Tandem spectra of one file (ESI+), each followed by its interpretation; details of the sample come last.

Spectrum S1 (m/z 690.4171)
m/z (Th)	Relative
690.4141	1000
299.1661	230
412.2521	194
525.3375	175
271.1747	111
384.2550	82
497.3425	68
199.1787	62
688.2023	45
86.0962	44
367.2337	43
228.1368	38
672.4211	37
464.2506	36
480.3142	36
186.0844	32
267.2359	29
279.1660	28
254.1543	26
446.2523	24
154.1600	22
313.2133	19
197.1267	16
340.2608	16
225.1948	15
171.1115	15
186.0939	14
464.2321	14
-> Low-mass fragments fit 154.1600 C10H20N+, 86.0962 C5H12N+. No confident formula. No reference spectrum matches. Eluted at 16.2 min.

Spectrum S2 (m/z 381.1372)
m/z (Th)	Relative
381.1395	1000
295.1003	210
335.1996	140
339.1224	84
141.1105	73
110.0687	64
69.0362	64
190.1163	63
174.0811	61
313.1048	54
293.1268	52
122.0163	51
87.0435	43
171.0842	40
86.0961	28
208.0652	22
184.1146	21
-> Low-mass fragments fit 87.0435 C4H7O2+, 86.0961 C5H12N+. No confident formula. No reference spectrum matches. Eluted at 16.3 min.

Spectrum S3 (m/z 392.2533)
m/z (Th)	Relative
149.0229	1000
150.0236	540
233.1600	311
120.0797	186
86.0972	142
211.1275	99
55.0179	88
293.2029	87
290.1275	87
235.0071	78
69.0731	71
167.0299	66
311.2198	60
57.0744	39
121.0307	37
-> Likely formula C19H35N3O4 ([M+Na]+, ion C19H35N3NaO4+). This ion alone may not settle the call. Eluted at 16.3 min.
Peak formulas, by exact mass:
- 55.0179: C3H3O+
- 86.0972: C5H12N+
- 120.0797: C6H11NNa+
- 149.0229: C8H5O3+
- 311.2198: C16H32NaO4+

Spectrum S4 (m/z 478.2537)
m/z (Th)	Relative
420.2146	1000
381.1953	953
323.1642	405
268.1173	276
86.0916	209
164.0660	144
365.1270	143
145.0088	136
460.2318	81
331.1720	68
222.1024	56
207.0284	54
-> Formula candidates: C24H36N3O7+ (score 0.17, explains 74%). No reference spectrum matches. Eluted at 16.3 min.

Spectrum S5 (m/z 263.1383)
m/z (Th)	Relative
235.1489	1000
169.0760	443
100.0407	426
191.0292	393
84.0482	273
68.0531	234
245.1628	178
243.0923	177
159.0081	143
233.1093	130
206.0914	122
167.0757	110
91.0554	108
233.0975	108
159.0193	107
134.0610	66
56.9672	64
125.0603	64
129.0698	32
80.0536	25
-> Low-mass fragments fit 100.0407 C4H6NO2+, 91.0554 C7H7+. No confident formula. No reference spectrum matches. Eluted at 16.3 min.

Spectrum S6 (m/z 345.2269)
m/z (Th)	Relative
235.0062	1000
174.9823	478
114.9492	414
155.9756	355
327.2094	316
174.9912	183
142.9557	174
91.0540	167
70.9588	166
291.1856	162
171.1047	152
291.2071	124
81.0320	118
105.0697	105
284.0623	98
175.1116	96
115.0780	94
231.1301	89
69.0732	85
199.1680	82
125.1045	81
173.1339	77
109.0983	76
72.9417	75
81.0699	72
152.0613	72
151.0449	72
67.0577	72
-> Low-mass fragments fit 173.1339 C13H17+, 105.0697 C8H9+, 91.0540 C7H7+, 81.0699 C6H9+. No confident formula. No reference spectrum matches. Eluted at 16.3 min.

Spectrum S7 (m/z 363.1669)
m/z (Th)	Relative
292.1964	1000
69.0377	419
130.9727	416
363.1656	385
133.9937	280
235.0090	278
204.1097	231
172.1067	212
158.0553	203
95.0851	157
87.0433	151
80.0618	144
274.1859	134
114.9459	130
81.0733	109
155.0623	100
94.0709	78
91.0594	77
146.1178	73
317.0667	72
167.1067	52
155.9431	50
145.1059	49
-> Low-mass fragments fit 95.0851 C7H11+, 87.0433 C4H7O2+. No confident formula. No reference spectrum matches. Eluted at 16.3 min.

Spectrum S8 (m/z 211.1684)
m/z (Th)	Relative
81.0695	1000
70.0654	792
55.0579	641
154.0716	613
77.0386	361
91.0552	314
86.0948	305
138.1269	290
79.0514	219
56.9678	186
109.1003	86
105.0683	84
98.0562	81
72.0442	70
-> Low-mass fragments fit 81.0695 C6H9+. No confident formula. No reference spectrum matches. Eluted at 16.3 min.

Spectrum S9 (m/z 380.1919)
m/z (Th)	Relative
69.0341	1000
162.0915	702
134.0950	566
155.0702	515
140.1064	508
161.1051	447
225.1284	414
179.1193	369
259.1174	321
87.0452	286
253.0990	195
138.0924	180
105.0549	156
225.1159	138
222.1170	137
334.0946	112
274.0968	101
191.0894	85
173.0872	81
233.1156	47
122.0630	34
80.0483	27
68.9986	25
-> Low-mass fragments fit 138.0924 C8H12NO+, 105.0549 C4H9O3+, 87.0452 C4H7O2+, 69.0341 C4H5O+. No confident formula. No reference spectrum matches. Eluted at 16.3 min.

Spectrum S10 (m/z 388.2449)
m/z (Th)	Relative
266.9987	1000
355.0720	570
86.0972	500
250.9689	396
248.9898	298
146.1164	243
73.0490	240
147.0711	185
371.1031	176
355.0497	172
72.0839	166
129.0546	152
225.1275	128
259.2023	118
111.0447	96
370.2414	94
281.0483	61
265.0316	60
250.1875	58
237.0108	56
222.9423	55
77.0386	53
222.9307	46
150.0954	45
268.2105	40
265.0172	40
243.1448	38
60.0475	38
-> Precursor loses C5H7NO3 to 259.2023. Low-mass fragments fit 86.0972 C5H12N+, 77.0386 C6H5+. No confident formula. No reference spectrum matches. Eluted at 16.3 min.

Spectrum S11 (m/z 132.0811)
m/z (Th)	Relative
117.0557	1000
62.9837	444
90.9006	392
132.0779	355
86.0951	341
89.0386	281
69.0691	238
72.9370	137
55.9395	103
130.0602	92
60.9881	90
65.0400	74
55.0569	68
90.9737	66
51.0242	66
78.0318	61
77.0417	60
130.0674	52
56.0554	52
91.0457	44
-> Ion formula C9H10N+; adduct and structure open. This scan alone may not settle the call. Some main peaks are unassigned, so the spectrum may be mixed. Eluted at 16.3 min.

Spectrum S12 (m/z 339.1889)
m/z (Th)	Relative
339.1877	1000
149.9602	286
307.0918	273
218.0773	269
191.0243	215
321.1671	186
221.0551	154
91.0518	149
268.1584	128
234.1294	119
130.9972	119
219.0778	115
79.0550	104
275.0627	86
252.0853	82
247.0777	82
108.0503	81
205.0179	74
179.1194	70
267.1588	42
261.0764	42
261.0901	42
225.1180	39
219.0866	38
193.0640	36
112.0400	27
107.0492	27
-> Low-mass fragments fit 112.0400 C5H6NO2+, 79.0550 C6H7+. No confident formula. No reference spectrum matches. Eluted at 16.3 min.

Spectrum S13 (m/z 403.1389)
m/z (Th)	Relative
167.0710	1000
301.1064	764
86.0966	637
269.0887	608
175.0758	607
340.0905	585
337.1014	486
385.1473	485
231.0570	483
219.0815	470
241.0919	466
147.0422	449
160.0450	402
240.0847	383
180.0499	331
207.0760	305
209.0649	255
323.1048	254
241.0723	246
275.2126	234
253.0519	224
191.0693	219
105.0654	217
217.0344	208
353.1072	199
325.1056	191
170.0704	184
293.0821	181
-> Low-mass fragments fit 105.0654 C3H9N2O2+, 86.0966 C5H12N+. No confident formula. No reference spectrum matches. Eluted at 16.3 min.

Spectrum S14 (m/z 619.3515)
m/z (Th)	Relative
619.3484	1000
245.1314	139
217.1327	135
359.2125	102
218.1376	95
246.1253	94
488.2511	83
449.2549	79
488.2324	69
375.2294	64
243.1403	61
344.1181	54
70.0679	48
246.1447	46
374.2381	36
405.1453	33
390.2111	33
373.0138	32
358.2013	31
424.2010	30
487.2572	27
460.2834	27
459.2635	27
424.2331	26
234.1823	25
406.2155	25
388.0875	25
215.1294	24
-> Tentative composition C31H48N5O8+. The selected precursor is its M+1 isotope peak. Eluted at 16.3 min.

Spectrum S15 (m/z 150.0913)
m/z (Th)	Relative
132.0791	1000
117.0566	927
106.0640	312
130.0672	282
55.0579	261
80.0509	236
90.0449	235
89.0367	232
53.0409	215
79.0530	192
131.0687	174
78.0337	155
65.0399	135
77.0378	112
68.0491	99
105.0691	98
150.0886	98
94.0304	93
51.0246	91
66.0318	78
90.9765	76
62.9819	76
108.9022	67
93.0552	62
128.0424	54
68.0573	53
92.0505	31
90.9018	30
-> Tentative composition C9H12NO+. Possibly formed in the source. Eluted at 16.3 min.

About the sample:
Source given for the study: vinegar
Acquired on: Agilent 5977B,  TripleTOF5600
Sample: material: commercial vinegar
Data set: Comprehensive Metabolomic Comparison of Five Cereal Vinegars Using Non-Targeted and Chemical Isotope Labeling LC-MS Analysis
Tags: GC-MS, LC-MS
Accession: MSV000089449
